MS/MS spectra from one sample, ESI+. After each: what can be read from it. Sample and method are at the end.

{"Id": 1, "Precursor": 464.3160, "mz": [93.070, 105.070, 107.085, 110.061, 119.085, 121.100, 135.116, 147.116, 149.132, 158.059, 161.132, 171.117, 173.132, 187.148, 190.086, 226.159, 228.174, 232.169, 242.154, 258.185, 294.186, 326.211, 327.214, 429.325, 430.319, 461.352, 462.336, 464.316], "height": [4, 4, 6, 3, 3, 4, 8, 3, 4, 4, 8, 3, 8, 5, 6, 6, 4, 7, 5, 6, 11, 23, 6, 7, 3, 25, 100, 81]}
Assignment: The ion is C30H42NO3+. This scan alone may not settle the call. RT 16.7 min.

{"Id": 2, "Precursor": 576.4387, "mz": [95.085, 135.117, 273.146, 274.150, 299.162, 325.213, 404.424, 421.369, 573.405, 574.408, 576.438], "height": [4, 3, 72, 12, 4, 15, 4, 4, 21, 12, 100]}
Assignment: Low-mass fragments fit 95.085 C7H11+. Formula candidates: C31H63NO6P+, score 0.23. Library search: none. RT 16.7 min.

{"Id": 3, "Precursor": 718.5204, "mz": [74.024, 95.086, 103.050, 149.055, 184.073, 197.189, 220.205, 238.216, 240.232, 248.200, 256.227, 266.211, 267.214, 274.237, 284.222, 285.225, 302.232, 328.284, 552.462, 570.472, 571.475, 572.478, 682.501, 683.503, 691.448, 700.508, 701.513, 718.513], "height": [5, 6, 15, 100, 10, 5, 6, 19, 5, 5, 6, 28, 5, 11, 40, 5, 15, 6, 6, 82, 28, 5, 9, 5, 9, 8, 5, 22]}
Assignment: Low-mass fragments fit 103.050 C3H7N2O2+, 95.086 C7H11+. No confident formula. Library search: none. RT 16.8 min.

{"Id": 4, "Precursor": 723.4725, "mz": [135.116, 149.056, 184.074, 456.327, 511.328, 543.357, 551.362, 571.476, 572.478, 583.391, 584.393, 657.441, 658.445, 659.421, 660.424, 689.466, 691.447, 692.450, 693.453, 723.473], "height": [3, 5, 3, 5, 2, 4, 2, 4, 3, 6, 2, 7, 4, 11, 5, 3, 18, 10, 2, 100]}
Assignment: Neutral losses: CH4O to 691.447. No confident formula. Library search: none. RT 16.8 min.

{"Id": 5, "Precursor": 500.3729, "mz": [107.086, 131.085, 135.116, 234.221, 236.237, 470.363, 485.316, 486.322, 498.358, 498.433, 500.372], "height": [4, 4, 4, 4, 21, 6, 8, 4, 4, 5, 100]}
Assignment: Ion formula probably C31H50NO4+. RT 16.9 min.
Peak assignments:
  107.086: C8H11+
  131.085: C10H11+
  234.221: C16H28N+
  236.237: C16H30N+
  470.363: C30H48NO3+ (CH2O lost)
  500.372: C31H50NO4+ (precursor)
Candidates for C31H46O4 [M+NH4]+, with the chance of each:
  0.18 C=C1C(=CC=C2CCCC3(C)C2CCC3C(C)CC2OC(=O)C(=C)C2CC(C)C)CC(O)CC1O
  0.06 C=C1C(=CC=C2CCCC3(C)C2CCC3C(C)CC2OC(=O)C(=C)C2CCCC)CC(O)CC1O
  0.76 not listed

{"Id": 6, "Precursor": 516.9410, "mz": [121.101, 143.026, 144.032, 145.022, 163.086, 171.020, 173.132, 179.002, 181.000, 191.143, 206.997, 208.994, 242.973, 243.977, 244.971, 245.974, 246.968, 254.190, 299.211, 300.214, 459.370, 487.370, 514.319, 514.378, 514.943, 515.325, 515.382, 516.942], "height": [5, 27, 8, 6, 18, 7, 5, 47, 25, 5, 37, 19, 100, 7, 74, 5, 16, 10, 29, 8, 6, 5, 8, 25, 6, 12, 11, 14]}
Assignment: Low-mass fragments fit 173.132 C13H17+. No confident formula. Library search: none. RT 16.9 min.

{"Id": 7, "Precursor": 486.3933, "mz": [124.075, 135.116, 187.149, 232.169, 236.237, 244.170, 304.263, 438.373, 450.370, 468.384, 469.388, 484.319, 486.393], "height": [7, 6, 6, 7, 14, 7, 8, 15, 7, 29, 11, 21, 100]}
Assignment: Ion C31H52NO3+, likely [M+H]+ of C31H51NO3; structure open. RT 16.9 min.
Peak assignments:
  124.075: C7H10NO+
  187.149: C14H19+
  232.169: C15H22NO+
  236.237: C16H30N+
  244.170: C16H22NO+
  304.263: C20H34NO+
  438.373: C30H48NO+ (CH4O2 lost)
  450.370: C31H48NO+ (2 H2O lost)
  468.384: C31H50NO2+ (H2O lost)
  486.393: C31H52NO3+ (precursor)
Candidates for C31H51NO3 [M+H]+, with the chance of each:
  0.17 C=C(C)C1CCC2(C(=O)NC)CCC3(C)C(CCC4C5(C)CCC(O)C(C)(CO)C5CCC43C)C12
  0.05 CC1(C)CCC23CCC4(C)C(CCC5C6(C)CC(=NO)C(C)(O)C(C)(C)C6CCC54C)C2C1OC3
  0.78 not listed

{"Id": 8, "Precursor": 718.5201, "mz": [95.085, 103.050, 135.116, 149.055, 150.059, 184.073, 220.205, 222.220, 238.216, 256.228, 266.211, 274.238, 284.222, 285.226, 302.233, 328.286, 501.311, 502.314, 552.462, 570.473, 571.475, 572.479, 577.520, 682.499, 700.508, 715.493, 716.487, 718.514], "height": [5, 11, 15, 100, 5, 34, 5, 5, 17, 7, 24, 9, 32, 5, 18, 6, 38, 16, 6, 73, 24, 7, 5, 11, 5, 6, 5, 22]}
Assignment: Neutral losses: 2 H2O to 682.499. Low-mass fragments fit 95.085 C7H11+. No confident formula. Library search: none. RT 16.9 min.

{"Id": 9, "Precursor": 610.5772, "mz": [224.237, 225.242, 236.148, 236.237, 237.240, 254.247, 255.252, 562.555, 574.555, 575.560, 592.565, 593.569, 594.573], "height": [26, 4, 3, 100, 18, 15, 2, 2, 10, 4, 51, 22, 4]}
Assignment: A weak lead: Cer 38:1;O3, C38H75NO4, [M+H]+. RT 17.0 min.
Peak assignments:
  224.237: C15H30N+
  236.237: C16H30N+
  254.247: C16H32NO+
  574.555: C38H72NO2+ (2 H2O lost)
  592.565: C38H74NO3+ (H2O lost)

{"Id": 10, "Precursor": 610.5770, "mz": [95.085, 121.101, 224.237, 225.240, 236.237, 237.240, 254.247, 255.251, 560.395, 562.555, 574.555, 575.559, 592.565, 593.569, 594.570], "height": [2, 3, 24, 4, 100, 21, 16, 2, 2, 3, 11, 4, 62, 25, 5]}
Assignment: A weak lead: Cer 38:1;O3, C38H75NO4, [M+H]+. RT 17.0 min.
Peak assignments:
  224.237: C15H30N+
  236.237: C16H30N+
  254.247: C16H32NO+
  574.555: C38H72NO2+ (2 H2O lost)
  592.565: C38H74NO3+ (H2O lost)

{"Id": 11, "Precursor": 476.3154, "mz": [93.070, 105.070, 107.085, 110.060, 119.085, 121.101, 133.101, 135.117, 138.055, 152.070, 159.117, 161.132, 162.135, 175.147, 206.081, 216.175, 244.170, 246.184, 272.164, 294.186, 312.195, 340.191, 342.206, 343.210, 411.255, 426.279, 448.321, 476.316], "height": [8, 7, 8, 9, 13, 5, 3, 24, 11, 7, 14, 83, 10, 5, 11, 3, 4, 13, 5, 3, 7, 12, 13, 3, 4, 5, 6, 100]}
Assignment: Ion formula probably C31H42NO3+. RT 17.0 min.
Peak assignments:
  93.070: C7H9+
  105.070: C8H9+
  107.085: C8H11+
  110.060: C6H8NO+
  119.085: C9H11+
  138.055: C7H8NO2+
  152.070: C8H10NO2+
  159.117: C12H15+
  161.132: C12H17+
  175.147: C13H19+
  206.081: C11H12NO3+
  244.170: C16H22NO+
  246.184: C16H24NO+
  272.164: C17H22NO2+
  312.195: C20H26NO2+
  340.191: C21H26NO3+
  342.206: C21H28NO3+
  426.279: C30H36NO+ (CH6O2 lost)
  448.321: C30H42NO2+ (CO lost)
  476.316: C31H42NO3+ (precursor)

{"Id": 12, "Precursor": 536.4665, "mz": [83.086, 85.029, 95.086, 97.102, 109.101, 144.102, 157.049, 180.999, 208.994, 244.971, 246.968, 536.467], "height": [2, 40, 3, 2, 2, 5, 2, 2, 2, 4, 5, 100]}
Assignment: A weak lead: CAR 26:2, C33H61NO4, [M+H]+. RT 17.0 min.
Peak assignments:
  83.086: C6H11+
  85.029: C4H5O2+
  95.086: C7H11+
  97.102: C7H13+
  109.101: C8H13+
  144.102: C7H14NO2+
  157.049: C7H9O4+
  536.467: C33H62NO4+ (precursor)

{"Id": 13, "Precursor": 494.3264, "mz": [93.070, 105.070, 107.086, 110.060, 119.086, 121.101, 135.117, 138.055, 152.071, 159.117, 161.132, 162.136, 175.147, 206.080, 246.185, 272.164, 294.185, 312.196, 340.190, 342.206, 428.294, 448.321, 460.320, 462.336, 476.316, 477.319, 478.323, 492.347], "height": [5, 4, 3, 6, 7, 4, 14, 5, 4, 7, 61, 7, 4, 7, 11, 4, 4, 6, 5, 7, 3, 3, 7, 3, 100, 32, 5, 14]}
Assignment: Neutral losses: H2O to 476.316. Low-mass fragments fit 161.132 C12H17+, 159.117 C12H15+, 138.055 C7H8NO2+, 119.086 C9H11+, 110.060 C6H8NO+. No confident formula. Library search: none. RT 17.0 min.

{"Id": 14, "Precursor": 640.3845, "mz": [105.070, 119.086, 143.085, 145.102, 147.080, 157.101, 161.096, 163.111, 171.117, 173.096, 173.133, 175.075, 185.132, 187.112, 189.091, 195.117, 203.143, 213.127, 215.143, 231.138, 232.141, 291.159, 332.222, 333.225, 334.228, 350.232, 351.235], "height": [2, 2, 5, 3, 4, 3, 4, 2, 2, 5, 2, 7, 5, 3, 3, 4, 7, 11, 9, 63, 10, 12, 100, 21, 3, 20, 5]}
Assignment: Formula candidates: C37H54NO8+, score 0.32. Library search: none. RT 17.1 min.

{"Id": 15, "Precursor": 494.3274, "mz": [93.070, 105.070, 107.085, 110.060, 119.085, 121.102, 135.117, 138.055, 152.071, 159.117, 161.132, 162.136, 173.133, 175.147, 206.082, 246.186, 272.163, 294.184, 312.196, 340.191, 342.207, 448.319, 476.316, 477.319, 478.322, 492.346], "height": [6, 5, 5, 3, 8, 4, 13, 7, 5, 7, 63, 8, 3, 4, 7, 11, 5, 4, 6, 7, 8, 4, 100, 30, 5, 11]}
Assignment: Neutral losses: H2O to 476.316. Low-mass fragments fit 161.132 C12H17+, 159.117 C12H15+, 138.055 C7H8NO2+, 119.085 C9H11+, 93.070 C7H9+. No confident formula. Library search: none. RT 17.1 min.

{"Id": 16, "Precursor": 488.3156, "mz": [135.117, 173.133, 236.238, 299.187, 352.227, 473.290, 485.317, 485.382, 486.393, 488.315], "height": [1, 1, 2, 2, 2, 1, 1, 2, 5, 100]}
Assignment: Low-mass fragments fit 173.133 C13H17+. No confident formula. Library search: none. RT 17.1 min.

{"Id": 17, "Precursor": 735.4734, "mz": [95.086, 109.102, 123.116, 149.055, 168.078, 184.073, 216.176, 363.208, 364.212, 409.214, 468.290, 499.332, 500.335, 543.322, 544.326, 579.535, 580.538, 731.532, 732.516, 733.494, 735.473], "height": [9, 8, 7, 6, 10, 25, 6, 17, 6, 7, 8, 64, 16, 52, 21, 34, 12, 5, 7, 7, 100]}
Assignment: Low-mass fragments fit 123.116 C9H15+, 95.086 C7H11+. No confident formula. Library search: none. RT 17.2 min.

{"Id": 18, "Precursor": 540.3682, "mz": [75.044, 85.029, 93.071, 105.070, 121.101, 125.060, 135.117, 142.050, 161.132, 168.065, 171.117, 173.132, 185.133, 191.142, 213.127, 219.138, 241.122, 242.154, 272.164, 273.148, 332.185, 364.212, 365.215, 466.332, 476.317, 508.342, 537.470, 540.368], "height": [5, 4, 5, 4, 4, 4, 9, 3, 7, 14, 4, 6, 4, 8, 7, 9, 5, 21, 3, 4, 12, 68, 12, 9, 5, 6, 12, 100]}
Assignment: Ion formula probably C33H50NO5+. RT 17.2 min.
Peak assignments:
  75.044: C3H7O2+
  85.029: C4H5O2+
  93.071: C7H9+
  105.070: C8H9+
  125.060: C7H9O2+
  142.050: C6H8NO3+
  161.132: C12H17+
  168.065: C8H10NO3+
  171.117: C13H15+
  173.132: C13H17+
  185.133: C14H17+
  191.142: C13H19O+
  213.127: C15H17O+
  219.138: C14H19O2+
  241.122: C16H17O2+
  242.154: C16H20NO+
  272.164: C17H22NO2+
  273.148: C17H21O3+
  332.185: C19H26NO4+
  364.212: C20H30NO5+
  466.332: C30H44NO3+ (C3H6O2 lost)
  476.317: C31H42NO3+ (C2H8O2 lost)
  508.342: C32H46NO4+ (CH4O lost)
  540.368: C33H50NO5+ (precursor)

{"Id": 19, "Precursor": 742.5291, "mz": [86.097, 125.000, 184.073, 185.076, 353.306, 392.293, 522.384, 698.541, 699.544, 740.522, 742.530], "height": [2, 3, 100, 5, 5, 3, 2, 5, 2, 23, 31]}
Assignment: Ion formula probably C41H75NO8P+. RT 17.3 min.

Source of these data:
Organism: Dysidea (sponge)
Study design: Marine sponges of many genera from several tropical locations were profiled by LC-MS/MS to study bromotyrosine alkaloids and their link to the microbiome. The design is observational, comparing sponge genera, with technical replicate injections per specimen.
Extract: dichloromethane-methanol (1:1)
Method: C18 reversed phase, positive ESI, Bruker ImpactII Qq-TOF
Setting: Solomon Islands
Material: frozen sponge tissue
Data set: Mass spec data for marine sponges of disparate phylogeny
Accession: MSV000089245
